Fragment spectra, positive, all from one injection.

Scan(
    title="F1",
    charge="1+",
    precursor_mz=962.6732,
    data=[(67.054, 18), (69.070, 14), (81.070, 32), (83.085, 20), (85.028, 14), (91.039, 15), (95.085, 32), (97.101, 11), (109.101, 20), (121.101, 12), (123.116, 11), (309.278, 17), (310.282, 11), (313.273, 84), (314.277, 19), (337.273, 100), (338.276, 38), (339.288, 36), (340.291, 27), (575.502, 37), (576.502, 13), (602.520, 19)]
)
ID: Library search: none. Formula: undetermined. By mass alone: 123.116 C9H15+, 109.101 C8H13+, 97.101 C7H13+, 95.085 C7H11+, 91.039 C3H7O3+, 85.028 C4H5O2+, 83.085 C6H11+, 81.070 C6H9+, 69.070 C5H9+, 67.054 C5H7+. RT 10.1 min.

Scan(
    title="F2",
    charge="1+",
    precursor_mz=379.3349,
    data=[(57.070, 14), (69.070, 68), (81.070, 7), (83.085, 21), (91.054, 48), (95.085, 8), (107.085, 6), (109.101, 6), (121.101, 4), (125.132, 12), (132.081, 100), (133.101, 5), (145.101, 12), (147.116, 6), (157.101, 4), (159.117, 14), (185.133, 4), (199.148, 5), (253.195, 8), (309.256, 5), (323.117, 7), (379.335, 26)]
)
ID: Composition C28H43+; not identified further. Class: Steroids and steroid derivatives. RT 10.2 min.
Peaks: 379.335: C28H43+ (precursor) | 309.256: C23H33+ (C5H10 lost) | 253.195: C19H25+ (C9H18 lost) | 199.148: C15H19+ (C13H24 lost) | 185.133: C14H17+ (C14H26 lost) | 159.117: C12H15+ | 157.101: C12H13+ | 147.116: C11H15+ | 145.101: C11H13+ | 133.101: C10H13+ | 125.132: C9H17+ | 109.101: C8H13+ | 107.085: C8H11+ | 95.085: C7H11+ | 91.054: C7H7+ | 83.085: C6H11+ | 81.070: C6H9+ | 69.070: C5H9+ | 57.070: C4H9+
Chance of each structure: Ergosterol, CC(C)C(C)C=CC(C)C1CCC2C3=CC=C4CC(O)CCC4(C)C3CCC21C as [M+H-H2O]+ 0.26 | CC(C)C(C)C=CC(C)C1CCC2C3C(O)C=C4CC(O)CCC4(C)C3CCC12C as [M+H-2H2O]+ 0.08 | CC1=C(C=CC2=CCCC3(C)C2CCC3C(C)C=CC(C)C(C)C)CC(O)CC1 as [M+H-H2O]+ 0.04 | ergosta-7,22-diene-3beta,6beta-diol, CC(C)C(C)C=CC(C)C1CCC2C3=CC(O)C4CC(O)CCC4(C)C3CCC21C as [M+H-2H2O]+ 0.03 | not listed 0.59

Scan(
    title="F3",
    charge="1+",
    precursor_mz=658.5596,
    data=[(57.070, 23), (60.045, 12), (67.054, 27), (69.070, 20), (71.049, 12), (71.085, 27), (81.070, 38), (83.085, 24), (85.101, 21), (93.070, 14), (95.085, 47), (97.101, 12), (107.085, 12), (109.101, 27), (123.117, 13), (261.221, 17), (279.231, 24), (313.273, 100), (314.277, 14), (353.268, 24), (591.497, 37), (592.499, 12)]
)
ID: Best ion formula, uncertain: C38H76NO7+. RT 10.4 min.
Peaks: 591.497: C37H67O5+ (CH9NO2 lost) | 353.268: C21H37O4+ | 313.273: C19H37O3+ | 279.231: C18H31O2+ | 261.221: C18H29O+ | 123.117: C9H15+ | 109.101: C8H13+ | 107.085: C8H11+ | 97.101: C7H13+ | 95.085: C7H11+ | 93.070: C7H9+ | 85.101: C6H13+ | 83.085: C6H11+ | 81.070: C6H9+ | 71.085: C5H11+ | 71.049: C4H7O+ | 69.070: C5H9+ | 67.054: C5H7+ | 57.070: C4H9+

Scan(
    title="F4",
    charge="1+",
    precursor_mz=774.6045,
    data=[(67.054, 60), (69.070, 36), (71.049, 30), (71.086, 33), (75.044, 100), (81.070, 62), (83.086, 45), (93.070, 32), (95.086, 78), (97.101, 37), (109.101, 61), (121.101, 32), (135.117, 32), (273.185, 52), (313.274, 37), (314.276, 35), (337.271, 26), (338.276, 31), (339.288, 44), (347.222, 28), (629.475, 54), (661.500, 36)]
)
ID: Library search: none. Formula: undetermined. By mass alone: 135.117 C10H15+, 109.101 C8H13+, 97.101 C7H13+, 95.086 C7H11+, 93.070 C7H9+, 83.086 C6H11+, 81.070 C6H9+, 75.044 C3H7O2+, 71.086 C5H11+, 71.049 C4H7O+, 69.070 C5H9+, 67.054 C5H7+. RT 10.8 min.

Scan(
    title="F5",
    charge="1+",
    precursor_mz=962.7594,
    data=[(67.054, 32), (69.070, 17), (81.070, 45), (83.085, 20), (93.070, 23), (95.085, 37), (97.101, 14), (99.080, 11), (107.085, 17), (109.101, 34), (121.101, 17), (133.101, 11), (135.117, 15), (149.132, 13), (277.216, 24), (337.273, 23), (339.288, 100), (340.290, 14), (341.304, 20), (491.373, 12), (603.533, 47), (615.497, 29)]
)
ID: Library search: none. Formula: undetermined. By mass alone: 149.132 C11H17+, 135.117 C10H15+, 133.101 C10H13+, 109.101 C8H13+, 107.085 C8H11+, 99.080 C6H11O+, 97.101 C7H13+, 95.085 C7H11+, 93.070 C7H9+, 83.085 C6H11+, 81.070 C6H9+, 69.070 C5H9+, 67.054 C5H7+. RT 10.9 min.

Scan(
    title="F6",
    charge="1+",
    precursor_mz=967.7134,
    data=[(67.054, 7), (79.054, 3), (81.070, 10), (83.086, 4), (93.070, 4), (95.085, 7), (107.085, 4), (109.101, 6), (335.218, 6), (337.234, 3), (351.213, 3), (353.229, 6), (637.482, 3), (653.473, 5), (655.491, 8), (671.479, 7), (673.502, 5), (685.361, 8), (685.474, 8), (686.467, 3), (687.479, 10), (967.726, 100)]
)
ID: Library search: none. Formula: undetermined. By mass alone: 109.101 C8H13+, 107.085 C8H11+, 95.085 C7H11+, 93.070 C7H9+, 83.086 C6H11+, 81.070 C6H9+, 79.054 C6H7+, 67.054 C5H7+. RT 10.9 min.

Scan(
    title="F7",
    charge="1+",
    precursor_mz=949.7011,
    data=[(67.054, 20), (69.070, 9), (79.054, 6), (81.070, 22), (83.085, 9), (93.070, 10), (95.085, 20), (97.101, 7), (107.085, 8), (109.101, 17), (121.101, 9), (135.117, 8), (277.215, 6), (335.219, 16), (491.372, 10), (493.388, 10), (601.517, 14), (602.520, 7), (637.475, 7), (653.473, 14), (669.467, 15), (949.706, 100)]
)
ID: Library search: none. Formula: undetermined. By mass alone: 135.117 C10H15+, 109.101 C8H13+, 107.085 C8H11+, 97.101 C7H13+, 95.085 C7H11+, 93.070 C7H9+, 83.085 C6H11+, 81.070 C6H9+, 79.054 C6H7+, 69.070 C5H9+, 67.054 C5H7+. RT 11.2 min.

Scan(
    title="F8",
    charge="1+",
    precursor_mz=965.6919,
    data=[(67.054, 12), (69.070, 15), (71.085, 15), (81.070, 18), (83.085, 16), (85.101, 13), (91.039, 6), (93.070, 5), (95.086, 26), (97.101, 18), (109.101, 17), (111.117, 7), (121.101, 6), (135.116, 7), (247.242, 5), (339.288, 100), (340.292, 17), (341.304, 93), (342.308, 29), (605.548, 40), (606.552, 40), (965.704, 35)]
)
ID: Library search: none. Formula: undetermined. By mass alone: 111.117 C8H15+, 109.101 C8H13+, 97.101 C7H13+, 95.086 C7H11+, 91.039 C3H7O3+, 85.101 C6H13+, 83.085 C6H11+, 81.070 C6H9+, 71.085 C5H11+, 69.070 C5H9+, 67.054 C5H7+. RT 11.3 min.

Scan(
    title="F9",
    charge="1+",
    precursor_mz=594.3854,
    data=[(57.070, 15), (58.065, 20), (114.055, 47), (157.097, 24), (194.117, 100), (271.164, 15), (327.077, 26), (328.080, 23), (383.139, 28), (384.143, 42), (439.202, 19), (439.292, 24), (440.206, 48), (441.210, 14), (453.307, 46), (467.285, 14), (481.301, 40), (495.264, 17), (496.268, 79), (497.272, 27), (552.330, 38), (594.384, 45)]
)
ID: C30H52N5O7+; most likely C30H51N5O7 as [M+H]+. No structure assigned. RT 11.4 min.

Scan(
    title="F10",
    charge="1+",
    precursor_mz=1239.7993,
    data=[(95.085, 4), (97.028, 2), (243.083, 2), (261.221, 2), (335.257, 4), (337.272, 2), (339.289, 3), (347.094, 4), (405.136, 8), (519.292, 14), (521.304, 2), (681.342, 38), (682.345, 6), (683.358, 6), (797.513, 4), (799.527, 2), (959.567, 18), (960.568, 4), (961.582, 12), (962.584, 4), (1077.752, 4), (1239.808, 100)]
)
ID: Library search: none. Formula: undetermined. By mass alone: 97.028 C5H5O2+, 95.085 C7H11+. RT 11.6 min.

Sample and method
Sample origin: Alternaria
MS platform: Q Exactive
Time: 3 weeks
Extract: ethyl acetate
Material: fungal culture extract
Method: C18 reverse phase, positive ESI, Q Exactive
Dataset: Chemical and Genetic Fungal Diversity
Tags: LCMS, ALTERNARIA
Accession: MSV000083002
